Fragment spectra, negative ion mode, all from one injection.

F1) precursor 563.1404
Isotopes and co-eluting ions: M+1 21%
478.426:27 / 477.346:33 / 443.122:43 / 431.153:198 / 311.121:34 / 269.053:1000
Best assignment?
Ion formula probably C26H27O14-. A better scan would help confirm this. tR 79.8 min. Energy setting: 35.

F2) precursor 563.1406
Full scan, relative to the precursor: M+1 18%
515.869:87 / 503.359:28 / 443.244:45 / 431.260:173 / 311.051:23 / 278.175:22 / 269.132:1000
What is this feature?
Ion formula C26H27O14-; adduct and structure open. A better scan would help confirm this. tR 81.0 min. Energy setting: 35.

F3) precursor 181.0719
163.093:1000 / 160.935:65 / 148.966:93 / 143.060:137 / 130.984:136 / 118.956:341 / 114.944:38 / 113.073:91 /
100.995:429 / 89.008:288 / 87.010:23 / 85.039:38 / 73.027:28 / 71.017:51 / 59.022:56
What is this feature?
Ion formula probably C6H13O6-. Much of the strong signal is not assigned to this ion. The spectrum may be mixed. tR 80.3 min. Energy setting: 35.

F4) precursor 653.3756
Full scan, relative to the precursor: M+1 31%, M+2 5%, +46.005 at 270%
415.158:419 / 397.246:1000 [C18H37O9-] / 305.141:57 / 287.149:55 [C14H23O6-] / 235.099:41
Best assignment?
Ion formula probably C31H57O14-. tR 81.2 min. Energy setting: 35.

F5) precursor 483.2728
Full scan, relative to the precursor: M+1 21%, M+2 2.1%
255.197:1000 [C15H27O3-] / 226.986:64 / 153.054:103
What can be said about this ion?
A weak lead: LPG 16:0, C22H45O9P, [M-H]-. A better scan would help confirm this. tR 80.1 min. Energy setting: 35.

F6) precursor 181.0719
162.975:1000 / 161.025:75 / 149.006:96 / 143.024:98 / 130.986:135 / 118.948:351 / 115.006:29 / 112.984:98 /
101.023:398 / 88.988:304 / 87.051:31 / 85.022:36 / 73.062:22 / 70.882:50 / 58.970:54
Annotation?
Ion formula probably C6H13O6-. Much of the strong signal is not assigned to this ion. tR 81.6 min. Energy setting: 35.

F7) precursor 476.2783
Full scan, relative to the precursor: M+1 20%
279.208:1000 [C14H32O3P-]
Identity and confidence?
Probably LPE 18:2, C23H44NO7P, as [M-H]-. tR 79.6 min. Energy setting: 35.

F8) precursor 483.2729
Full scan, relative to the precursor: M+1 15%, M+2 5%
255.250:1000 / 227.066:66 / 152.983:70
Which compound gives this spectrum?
Ion formula C22H44O9P-; adduct and structure open. A better scan would help confirm this. Much of the strong signal is not assigned to this ion. tR 80.7 min. Energy setting: 35.

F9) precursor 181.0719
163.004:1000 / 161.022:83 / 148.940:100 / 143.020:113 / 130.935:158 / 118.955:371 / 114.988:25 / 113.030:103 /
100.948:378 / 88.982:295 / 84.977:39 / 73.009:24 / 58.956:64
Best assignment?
Ion formula probably C6H13O6-. A better scan would help confirm this. Much of the strong signal is not assigned to this ion. The spectrum may be mixed. tR 79.7 min. Energy setting: 35.

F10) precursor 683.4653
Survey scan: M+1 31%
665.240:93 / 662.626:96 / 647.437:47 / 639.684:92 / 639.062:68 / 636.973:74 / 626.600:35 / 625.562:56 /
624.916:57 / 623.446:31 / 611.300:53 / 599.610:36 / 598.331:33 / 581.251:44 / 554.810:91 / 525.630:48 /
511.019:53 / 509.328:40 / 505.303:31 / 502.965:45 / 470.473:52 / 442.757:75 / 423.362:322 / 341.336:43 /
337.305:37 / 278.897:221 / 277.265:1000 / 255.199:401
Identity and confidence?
Ion formula probably C38H68O8P-. A better scan would help confirm this. tR 80.7 min. Energy setting: 35.

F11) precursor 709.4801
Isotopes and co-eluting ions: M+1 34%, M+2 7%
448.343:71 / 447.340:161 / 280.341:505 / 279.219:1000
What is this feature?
Ion formula probably C40H70O8P-. A better scan would help confirm this. tR 79.9 min. Energy setting: 35.

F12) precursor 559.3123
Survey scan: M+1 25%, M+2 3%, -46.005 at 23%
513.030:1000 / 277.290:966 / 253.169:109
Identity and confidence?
Ion formula probably C28H47O11-. A better scan would help confirm this. Much of the strong signal is not assigned to this ion. tR 81.4 min. Energy setting: 35.

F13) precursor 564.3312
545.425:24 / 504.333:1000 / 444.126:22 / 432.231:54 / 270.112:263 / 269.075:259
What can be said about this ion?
Ion formula probably C27H51NO9P-. A better scan would help confirm this. tR 80.4 min. Energy setting: 35.

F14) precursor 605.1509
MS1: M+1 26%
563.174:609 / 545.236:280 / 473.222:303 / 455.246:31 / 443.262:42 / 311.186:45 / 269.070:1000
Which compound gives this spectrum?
Ion formula probably C28H29O15-. A better scan would help confirm this. Much of the strong signal is not assigned to this ion. tR 80.6 min. Energy setting: 35.

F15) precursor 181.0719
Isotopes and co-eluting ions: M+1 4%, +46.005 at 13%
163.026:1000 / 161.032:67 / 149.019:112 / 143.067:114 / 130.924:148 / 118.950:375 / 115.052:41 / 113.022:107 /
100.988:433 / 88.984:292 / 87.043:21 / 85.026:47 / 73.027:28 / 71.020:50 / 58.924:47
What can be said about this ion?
Ion formula probably C6H13O6-. Much of the strong signal is not assigned to this ion. tR 81.0 min. Energy setting: 35.

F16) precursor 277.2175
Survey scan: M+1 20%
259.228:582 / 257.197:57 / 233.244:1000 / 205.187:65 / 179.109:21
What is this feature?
Ion formula probably C18H29O2-. A better scan would help confirm this. Much of the strong signal is not assigned to this ion. tR 81.0 min. Energy setting: 35.

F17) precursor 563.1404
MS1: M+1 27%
443.140:46 / 431.127:200 / 311.124:25 / 269.046:1000 [C15H9O5-]
What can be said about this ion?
C26H27O14-; most likely C26H28O14 as [M-H]-. No structure assigned. tR 80.4 min. Energy setting: 35.
Chance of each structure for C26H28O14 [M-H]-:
- Apiin, O=c1cc(-c2ccc(O)cc2)oc2cc(OC3OC(CO)C(O)C(O)C3OC3OCC(O)(CO)C3O)cc(O)c12: 0.30
- O=c1cc(-c2ccc(O)cc2)oc2cc(OC3OC(CO)C(OC4OCC(O)(CO)C4O)C(O)C3O)cc(O)c12: 0.06
- O=c1cc(-c2ccc(OC3OC(CO)C(OC4OC(CO)C(O)C4O)C(O)C3O)cc2)oc2cc(O)cc(O)c12: 0.04
- O=c1cc(-c2ccc(O)cc2)oc2cc(OC3OC(CO)C(O)C(O)C3OC3OCC(O)C(O)C3O)cc(O)c12: 0.04
- lucidin 3-O-beta-primveroside, O=C1c2ccccc2C(=O)c2c1cc(OC1OC(COC3OCC(O)C(O)C3O)C(O)C(O)C1O)c(CO)c2O: 0.04
- none of these: 0.52

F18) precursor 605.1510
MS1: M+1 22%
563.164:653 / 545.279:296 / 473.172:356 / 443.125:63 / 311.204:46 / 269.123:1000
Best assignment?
Ion formula probably C28H29O15-. A better scan would help confirm this. Much of the strong signal is not assigned to this ion. tR 81.1 min. Energy setting: 35.

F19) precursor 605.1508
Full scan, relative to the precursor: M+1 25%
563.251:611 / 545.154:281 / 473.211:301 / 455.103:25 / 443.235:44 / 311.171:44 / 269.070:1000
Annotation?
Ion formula C28H29O15-; adduct and structure open. Much of the strong signal is not assigned to this ion. tR 80.0 min. Energy setting: 35.

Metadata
Listed for the study as a whole: Petroselinum crispum, blank sample
Acquired on: LTQ-FT (Thermo Fisher Scientific)
Run details: treatment: greenhouse grown, 15N labeled; organism: Petroselinum crispum; tissue: shoot; cultivar: Paramount
Data set: LC-MS analysis of parsley
Accession: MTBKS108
